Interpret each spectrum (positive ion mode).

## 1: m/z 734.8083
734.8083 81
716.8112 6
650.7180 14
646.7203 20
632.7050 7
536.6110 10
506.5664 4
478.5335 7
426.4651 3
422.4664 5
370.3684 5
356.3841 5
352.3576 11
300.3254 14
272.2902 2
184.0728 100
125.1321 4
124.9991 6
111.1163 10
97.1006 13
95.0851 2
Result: By mass alone: 111.1163 C8H15+, 97.1006 C7H13+. No confident formula. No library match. RT 4370 s.

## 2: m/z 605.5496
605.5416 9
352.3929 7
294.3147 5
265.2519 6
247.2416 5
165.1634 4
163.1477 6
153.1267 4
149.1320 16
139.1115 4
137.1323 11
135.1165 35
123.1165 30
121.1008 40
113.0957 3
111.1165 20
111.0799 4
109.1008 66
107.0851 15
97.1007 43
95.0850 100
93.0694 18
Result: By mass alone: 163.1477 C12H19+, 149.1320 C11H17+, 137.1323 C10H17+, 135.1165 C10H15+, 123.1165 C9H15+, 121.1008 C9H13+, 111.1165 C8H15+, 109.1008 C8H13+, 107.0851 C8H11+, 97.1007 C7H13+, 95.0850 C7H11+, 93.0694 C7H9+. No confident formula. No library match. RT 4376 s.

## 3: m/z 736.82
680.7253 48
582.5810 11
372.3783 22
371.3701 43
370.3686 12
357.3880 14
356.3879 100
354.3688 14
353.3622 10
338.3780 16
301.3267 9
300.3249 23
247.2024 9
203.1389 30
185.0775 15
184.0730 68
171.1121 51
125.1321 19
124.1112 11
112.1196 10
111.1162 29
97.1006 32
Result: By mass alone: 171.1121 C8H15N2O2+, 125.1321 C9H17+, 124.1112 C8H14N+, 111.1162 C8H15+, 97.1006 C7H13+. No confident formula. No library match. RT 4380 s.

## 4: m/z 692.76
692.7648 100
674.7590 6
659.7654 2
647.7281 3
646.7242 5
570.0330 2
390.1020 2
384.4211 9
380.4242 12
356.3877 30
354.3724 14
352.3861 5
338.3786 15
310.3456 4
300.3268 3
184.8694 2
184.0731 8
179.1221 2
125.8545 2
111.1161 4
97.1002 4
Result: Reads as inorganic or metal-containing ion. A better scan would help confirm this. RT 4382 s.

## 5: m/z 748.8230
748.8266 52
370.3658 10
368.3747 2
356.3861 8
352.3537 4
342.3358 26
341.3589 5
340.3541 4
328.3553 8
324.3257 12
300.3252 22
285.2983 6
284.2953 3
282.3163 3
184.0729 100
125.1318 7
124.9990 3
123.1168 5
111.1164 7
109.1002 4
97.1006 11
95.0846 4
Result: By mass alone: 125.1318 C9H17+, 123.1168 C9H15+, 111.1164 C8H15+, 97.1006 C7H13+. No confident formula. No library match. RT 4392 s.

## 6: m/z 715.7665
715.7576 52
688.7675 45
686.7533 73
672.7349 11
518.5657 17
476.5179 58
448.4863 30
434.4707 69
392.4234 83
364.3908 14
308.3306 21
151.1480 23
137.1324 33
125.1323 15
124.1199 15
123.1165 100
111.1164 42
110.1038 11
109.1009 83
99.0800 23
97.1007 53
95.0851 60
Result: By mass alone: 151.1480 C11H19+, 137.1324 C10H17+, 125.1323 C9H17+, 123.1165 C9H15+, 111.1164 C8H15+, 109.1009 C8H13+, 99.0800 C6H11O+, 97.1007 C7H13+, 95.0851 C7H11+. No confident formula. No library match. RT 4393 s.

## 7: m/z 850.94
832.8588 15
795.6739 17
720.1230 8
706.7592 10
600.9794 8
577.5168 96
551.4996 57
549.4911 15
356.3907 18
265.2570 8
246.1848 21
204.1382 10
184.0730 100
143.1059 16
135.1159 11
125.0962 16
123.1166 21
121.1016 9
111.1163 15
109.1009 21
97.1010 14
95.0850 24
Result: By mass alone: 143.1059 C8H15O2+, 135.1159 C10H15+, 125.0962 C8H13O+, 123.1166 C9H15+, 111.1163 C8H15+, 109.1009 C8H13+, 97.1010 C7H13+, 95.0850 C7H11+. No confident formula. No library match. RT 4394 s.

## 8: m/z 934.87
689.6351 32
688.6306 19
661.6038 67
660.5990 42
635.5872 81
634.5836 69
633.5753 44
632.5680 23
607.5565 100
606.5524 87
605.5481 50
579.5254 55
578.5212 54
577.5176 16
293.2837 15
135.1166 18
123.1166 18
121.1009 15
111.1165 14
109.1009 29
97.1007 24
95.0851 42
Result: By mass alone: 135.1166 C10H15+, 123.1166 C9H15+, 121.1009 C9H13+, 111.1165 C8H15+, 109.1009 C8H13+, 97.1007 C7H13+, 95.0851 C7H11+. No confident formula. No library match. RT 4403 s.

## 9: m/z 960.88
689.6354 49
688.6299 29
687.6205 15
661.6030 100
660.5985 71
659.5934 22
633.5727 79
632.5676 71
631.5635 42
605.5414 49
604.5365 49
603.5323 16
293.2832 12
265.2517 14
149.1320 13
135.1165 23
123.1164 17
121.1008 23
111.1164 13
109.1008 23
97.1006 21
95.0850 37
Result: Ion formula probably C61H116NO6+. The selected precursor is its M+2 isotope peak. RT 4406 s.

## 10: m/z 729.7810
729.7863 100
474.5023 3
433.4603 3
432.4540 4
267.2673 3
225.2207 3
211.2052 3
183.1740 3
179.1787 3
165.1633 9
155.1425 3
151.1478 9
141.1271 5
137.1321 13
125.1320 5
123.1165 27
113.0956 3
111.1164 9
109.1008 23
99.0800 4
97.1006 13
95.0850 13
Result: By mass alone: 165.1633 C12H21+, 155.1425 C10H19O+, 151.1478 C11H19+, 141.1271 C9H17O+, 137.1321 C10H17+, 125.1320 C9H17+, 123.1165 C9H15+, 113.0956 C7H13O+, 111.1164 C8H15+, 109.1008 C8H13+, 99.0800 C6H11O+, 97.1006 C7H13+, 95.0850 C7H11+. No confident formula. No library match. RT 4408 s.

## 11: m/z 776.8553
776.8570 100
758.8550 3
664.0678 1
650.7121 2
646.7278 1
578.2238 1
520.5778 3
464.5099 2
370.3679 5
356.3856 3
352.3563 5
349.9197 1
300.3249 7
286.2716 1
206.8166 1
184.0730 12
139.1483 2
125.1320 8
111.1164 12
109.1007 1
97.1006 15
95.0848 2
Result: By mass alone: 139.1483 C10H19+, 125.1320 C9H17+, 111.1164 C8H15+, 109.1007 C8H13+, 97.1006 C7H13+, 95.0848 C7H11+. No confident formula. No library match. RT 4410 s.

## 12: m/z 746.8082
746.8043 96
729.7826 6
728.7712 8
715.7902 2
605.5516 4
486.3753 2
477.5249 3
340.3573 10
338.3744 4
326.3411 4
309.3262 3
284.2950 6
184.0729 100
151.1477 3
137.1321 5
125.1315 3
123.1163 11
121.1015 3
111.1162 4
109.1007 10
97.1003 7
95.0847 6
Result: By mass alone: 123.1163 C9H15+, 109.1007 C8H13+, 97.1003 C7H13+, 95.0847 C7H11+. No confident formula. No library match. RT 4411 s.

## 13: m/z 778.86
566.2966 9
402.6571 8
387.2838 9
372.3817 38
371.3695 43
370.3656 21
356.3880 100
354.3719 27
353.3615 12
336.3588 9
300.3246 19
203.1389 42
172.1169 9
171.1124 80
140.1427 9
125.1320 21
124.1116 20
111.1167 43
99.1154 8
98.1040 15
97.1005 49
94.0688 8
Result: By mass alone: 171.1124 C8H15N2O2+, 140.1427 C9H18N+, 125.1320 C9H17+, 124.1116 C8H14N+, 111.1167 C8H15+, 97.1005 C7H13+. No confident formula. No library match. RT 4418 s.

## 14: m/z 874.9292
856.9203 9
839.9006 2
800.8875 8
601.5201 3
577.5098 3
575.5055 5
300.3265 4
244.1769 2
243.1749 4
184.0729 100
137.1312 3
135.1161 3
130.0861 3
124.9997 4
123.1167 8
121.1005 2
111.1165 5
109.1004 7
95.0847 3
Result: By mass alone: 123.1167 C9H15+, 111.1165 C8H15+, 109.1004 C8H13+. No confident formula. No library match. RT 4423 s.

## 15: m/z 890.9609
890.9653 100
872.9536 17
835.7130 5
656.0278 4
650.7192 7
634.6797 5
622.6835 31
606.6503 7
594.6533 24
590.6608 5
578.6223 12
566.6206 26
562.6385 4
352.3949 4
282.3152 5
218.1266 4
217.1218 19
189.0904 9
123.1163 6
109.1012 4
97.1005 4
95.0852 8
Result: By mass alone: 123.1163 C9H15+, 109.1012 C8H13+, 97.1005 C7H13+, 95.0852 C7H11+. No confident formula. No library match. RT 4425 s.

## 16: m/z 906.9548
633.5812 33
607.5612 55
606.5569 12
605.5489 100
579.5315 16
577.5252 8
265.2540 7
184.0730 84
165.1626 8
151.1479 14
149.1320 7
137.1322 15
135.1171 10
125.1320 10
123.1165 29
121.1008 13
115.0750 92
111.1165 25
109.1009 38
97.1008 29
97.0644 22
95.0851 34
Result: By mass alone: 151.1479 C11H19+, 149.1320 C11H17+, 137.1322 C10H17+, 135.1171 C10H15+, 125.1320 C9H17+, 123.1165 C9H15+, 121.1008 C9H13+, 115.0750 C6H11O2+, 111.1165 C8H15+, 109.1009 C8H13+, 97.1008 C7H13+, 97.0644 C6H9O+, 95.0851 C7H11+. No confident formula. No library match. RT 4428 s.

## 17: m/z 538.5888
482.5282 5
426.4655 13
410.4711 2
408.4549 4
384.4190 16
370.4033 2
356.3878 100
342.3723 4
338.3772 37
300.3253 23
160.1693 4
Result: No confident formula. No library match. RT 4429 s.

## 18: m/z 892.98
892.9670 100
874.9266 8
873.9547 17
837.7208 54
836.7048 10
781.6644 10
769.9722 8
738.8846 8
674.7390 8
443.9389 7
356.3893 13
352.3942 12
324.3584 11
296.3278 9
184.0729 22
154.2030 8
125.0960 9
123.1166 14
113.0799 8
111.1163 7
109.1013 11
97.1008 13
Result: By mass alone: 125.0960 C8H13O+, 123.1166 C9H15+, 111.1163 C8H15+, 109.1013 C8H13+, 97.1008 C7H13+. No confident formula. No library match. RT 4432 s.

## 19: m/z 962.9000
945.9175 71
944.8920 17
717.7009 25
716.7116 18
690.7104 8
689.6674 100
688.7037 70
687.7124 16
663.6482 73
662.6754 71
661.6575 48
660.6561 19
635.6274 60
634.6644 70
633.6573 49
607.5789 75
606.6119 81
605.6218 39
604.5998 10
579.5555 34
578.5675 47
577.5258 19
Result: Ion formula probably C61H118NO6+. The selected precursor is its M+2 isotope peak. RT 4437 s.

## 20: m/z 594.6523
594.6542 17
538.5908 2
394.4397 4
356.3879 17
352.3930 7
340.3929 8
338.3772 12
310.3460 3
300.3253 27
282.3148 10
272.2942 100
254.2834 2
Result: No confident formula. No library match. RT 4445 s.

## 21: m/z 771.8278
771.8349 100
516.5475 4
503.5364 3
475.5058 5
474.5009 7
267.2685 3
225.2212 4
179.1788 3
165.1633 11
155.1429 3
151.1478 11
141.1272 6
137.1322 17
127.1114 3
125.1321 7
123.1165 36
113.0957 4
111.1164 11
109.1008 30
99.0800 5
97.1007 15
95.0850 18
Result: By mass alone: 165.1633 C12H21+, 155.1429 C10H19O+, 151.1478 C11H19+, 141.1272 C9H17O+, 137.1322 C10H17+, 127.1114 C8H15O+, 125.1321 C9H17+, 123.1165 C9H15+, 113.0957 C7H13O+, 111.1164 C8H15+, 109.1008 C8H13+, 99.0800 C6H11O+, 97.1007 C7H13+, 95.0850 C7H11+. No confident formula. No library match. RT 4448 s.

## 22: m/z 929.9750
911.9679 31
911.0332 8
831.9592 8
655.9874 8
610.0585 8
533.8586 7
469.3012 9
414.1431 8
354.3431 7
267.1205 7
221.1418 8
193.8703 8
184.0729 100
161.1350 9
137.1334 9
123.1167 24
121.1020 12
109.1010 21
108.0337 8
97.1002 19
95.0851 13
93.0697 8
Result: By mass alone: 123.1167 C9H15+, 109.1010 C8H13+, 97.1002 C7H13+, 95.0851 C7H11+, 93.0697 C7H9+. No confident formula. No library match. RT 4454 s.

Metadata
Sample origin: Homo sapiens
MS platform: LTQ Orbitrap Velos
Preparation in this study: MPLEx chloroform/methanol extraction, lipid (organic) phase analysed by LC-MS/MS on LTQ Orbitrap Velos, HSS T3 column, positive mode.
Run details: time: 0 h; method: lipidomics, positive mode, HSS T3 column, LTQ Orbitrap Velos; material: primary human microvascular endothelial cells; treatment: icMERS-CoV infection; extract: MPLEx chloroform phase (lipids)
Dataset: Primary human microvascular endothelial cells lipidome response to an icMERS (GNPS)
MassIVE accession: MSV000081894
